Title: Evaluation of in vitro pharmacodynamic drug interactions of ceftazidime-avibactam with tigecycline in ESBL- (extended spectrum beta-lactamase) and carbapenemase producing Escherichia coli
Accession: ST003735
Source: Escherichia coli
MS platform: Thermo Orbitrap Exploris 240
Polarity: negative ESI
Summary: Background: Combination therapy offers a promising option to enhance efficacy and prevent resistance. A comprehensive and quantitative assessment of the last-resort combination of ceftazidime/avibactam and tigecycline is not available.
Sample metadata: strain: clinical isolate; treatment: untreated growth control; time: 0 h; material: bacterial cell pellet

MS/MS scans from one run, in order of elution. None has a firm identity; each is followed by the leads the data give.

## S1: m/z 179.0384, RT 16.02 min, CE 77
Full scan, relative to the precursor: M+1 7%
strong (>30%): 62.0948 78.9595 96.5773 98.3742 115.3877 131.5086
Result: Best ion formula, uncertain: C6H11O4S-. This scan alone may not settle the call. Some main peaks are unassigned, so the spectrum may be mixed.

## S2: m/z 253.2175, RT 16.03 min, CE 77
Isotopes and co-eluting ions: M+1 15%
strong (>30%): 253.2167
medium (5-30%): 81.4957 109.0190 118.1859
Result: Ion formula C16H29O2-; adduct and structure open. This scan alone may not settle the call.

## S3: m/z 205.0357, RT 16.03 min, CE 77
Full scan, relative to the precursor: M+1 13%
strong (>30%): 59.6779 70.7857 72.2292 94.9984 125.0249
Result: Ion formula C7H9O7-; adduct and structure open. This scan alone may not settle the call. Some main peaks are unassigned, so the spectrum may be mixed.

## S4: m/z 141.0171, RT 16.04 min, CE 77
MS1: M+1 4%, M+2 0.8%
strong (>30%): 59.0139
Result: Best ion formula, uncertain: C4H6NaO4-. This ion alone may not settle the call.
Annotated peaks: 59.0139: C2H3O2-

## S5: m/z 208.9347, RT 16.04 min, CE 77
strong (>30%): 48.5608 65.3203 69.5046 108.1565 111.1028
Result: Best ion formula, uncertain: C5H3Cl2N2OS-. This scan alone may not settle the call. Some main peaks are unassigned, so the spectrum may be mixed.

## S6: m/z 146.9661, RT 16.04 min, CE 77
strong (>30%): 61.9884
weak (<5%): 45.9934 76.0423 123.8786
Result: Reads as inorganic or metal-containing ion. This scan alone may not settle the call.

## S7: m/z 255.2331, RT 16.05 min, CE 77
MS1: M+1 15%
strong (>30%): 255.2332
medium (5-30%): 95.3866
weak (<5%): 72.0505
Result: Best ion formula, uncertain: C16H31O2-. This scan alone may not settle the call.

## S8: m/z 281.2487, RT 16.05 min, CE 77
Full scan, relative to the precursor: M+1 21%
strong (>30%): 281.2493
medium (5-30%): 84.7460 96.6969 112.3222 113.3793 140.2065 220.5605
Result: Ion formula C18H33O2-; adduct and structure open. This scan alone may not settle the call.
